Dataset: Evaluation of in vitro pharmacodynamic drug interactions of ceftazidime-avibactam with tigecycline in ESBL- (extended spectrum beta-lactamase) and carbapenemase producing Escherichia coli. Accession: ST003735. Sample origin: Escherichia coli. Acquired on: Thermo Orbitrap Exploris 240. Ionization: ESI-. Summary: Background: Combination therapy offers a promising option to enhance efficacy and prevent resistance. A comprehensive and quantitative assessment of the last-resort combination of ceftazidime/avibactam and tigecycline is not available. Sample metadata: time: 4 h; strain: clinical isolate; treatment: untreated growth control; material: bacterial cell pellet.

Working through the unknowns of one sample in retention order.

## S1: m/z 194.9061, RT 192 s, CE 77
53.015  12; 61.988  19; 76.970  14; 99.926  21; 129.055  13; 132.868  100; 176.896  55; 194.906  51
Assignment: Likely inorganic or metal-containing ion. This scan alone may not settle the call. The spectrum may be mixed.

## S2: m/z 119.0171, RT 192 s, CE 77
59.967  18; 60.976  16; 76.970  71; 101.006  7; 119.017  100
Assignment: Tentative composition C4H7O2S-. Class: Sulfonyls.
Peaks: 60.976 CHOS- loss of C3H6O; 76.970 CHO2S- loss of C3H6; 101.006 C4H5OS- loss of H2O; 119.017 precursor

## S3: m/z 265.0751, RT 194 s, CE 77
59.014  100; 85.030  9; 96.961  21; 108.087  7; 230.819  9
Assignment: C10H17O6S-; most likely C10H18O6S as [M-H]-. No structure assigned. This scan alone may not settle the call.
Peaks: 59.014 C2H3O2-; 85.030 C4H5O2-; 96.961 HO4S-

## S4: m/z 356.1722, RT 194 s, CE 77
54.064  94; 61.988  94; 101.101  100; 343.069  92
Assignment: Tentative composition C17H26NO7-. This scan alone may not settle the call. Much of the strong signal is not assigned to this ion.

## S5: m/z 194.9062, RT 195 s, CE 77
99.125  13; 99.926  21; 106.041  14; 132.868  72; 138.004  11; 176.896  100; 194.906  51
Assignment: Likely inorganic or metal-containing ion.

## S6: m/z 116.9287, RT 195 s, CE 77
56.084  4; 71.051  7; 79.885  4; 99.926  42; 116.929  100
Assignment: Likely inorganic or metal-containing ion.

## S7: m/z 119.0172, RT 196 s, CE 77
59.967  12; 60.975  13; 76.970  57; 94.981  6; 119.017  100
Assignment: Tentative composition C4H7O2S-. Class: Sulfonyls.
Peaks: 60.975 CHOS- loss of C3H6O; 76.970 CHO2S- loss of C3H6; 119.017 precursor

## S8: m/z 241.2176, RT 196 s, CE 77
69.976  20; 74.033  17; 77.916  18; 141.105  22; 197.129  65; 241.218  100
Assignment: Ion formula C15H29O2-; adduct and structure open. Much of the strong signal is not assigned to this ion. The spectrum may be mixed.

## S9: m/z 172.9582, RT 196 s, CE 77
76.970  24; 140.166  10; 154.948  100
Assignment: Tentative composition C2H5O5S2-. This scan alone may not settle the call. The spectrum may be mixed.
Peaks: 76.970 CHO2S- loss of CH4O3S; 154.948 C2H3O4S2- loss of H2O

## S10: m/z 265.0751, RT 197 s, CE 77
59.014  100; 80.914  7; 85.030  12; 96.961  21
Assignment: Ion formula C10H17O6S-; adduct and structure open. This scan alone may not settle the call.
Peaks: 59.014 C2H3O2-; 85.030 C4H5O2-; 96.961 HO4S-

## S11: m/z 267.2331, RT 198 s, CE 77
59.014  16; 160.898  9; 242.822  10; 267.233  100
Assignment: Tentative composition C17H31O2-.

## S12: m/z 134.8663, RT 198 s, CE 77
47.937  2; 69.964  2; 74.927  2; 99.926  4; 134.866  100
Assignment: Likely inorganic or metal-containing ion. The spectrum may be mixed.

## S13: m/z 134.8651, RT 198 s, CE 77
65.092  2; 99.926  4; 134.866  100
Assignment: Likely inorganic or metal-containing ion. This scan alone may not settle the call.

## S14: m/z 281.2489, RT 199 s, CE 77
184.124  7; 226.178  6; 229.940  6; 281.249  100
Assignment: Ion formula C18H33O2-; adduct and structure open.

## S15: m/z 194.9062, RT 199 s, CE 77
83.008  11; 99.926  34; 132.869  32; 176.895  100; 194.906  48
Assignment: Likely inorganic or metal-containing ion. This scan alone may not settle the call.

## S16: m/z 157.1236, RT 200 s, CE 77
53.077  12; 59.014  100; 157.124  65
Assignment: C9H17O2-; most likely C9H18O2 as [M-H]-. No structure assigned. This scan alone may not settle the call. The spectrum may be mixed.
Chance of each structure for C9H18O2 [M-H]-: 27% Heptyl acetate, CCCCCCCOC(C)=O; 73% other
Peaks: 59.014 C2H3O2- loss of C7H14; 157.124 precursor

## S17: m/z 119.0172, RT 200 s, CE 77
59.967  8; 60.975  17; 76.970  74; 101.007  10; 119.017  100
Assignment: Tentative composition C4H7O2S-. Class: Sulfonyls.
Peaks: 60.975 CHOS- loss of C3H6O; 76.970 CHO2S- loss of C3H6; 101.007 C4H5OS- loss of H2O; 119.017 precursor

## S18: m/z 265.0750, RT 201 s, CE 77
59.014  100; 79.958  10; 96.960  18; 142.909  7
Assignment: C10H17O6S-; most likely C10H18O6S as [M-H]-. No structure assigned. This scan alone may not settle the call.
Peaks: 59.014 C2H3O2-; 96.960 HO4S-

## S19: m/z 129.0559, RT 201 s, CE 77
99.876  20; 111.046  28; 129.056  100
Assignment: Ion formula C6H9O3-; adduct and structure open. This scan alone may not settle the call.
Chance of each structure for C6H10O3 [M-H]-: 28% 6-Oxohexanoic acid, O=CCCCCC(=O)O; 10% 3-Oxohexanoic acid, CCCC(=O)CC(=O)O; 10% 2-methyl-3-oxopentanoic acid, CCC(=O)C(C)C(=O)O; 52% other
Peaks: 111.046 C6H7O2- loss of H2O; 129.056 precursor

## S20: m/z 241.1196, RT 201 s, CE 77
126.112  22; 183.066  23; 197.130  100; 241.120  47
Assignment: C11H17N2O4-; most likely C11H18N2O4 as [M-H]-. No structure assigned. Class: Carboxylic acids and derivatives. The spectrum may be mixed.
Chance of each structure for C11H18N2O4 [M-H]-: 14% Pyroglutamylleucine, CC(C)CC(NC(=O)C1CCC(=O)N1)C(=O)O; 4% PyroglutamylIsoleucine, CCC(C)C(NC(=O)C1CCC(=O)N1)C(=O)O; 4% CC(C)CC1NC(=O)C(CCC(=O)O)NC1=O; 78% other
Peaks: 183.066 C9H11O4- loss of C2H6N2; 197.130 C10H17N2O2- loss of CO2; 241.120 precursor

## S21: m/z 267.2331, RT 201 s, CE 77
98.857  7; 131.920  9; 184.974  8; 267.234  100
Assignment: Tentative composition C17H31O2-.

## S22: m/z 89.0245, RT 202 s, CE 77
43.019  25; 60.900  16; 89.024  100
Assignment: Ion formula C3H5O3-; adduct and structure open. This scan alone may not settle the call.
Peaks: 43.019 C2H3O- loss of CH2O2; 89.024 precursor

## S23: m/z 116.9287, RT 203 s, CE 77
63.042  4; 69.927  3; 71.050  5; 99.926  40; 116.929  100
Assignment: Likely inorganic or metal-containing ion.

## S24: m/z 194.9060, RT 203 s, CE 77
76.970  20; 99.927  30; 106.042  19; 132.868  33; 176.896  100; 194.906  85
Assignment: Likely inorganic or metal-containing ion.

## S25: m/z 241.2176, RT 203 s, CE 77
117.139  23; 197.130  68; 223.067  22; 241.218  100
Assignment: Ion formula C15H29O2-; adduct and structure open. The spectrum may be mixed.
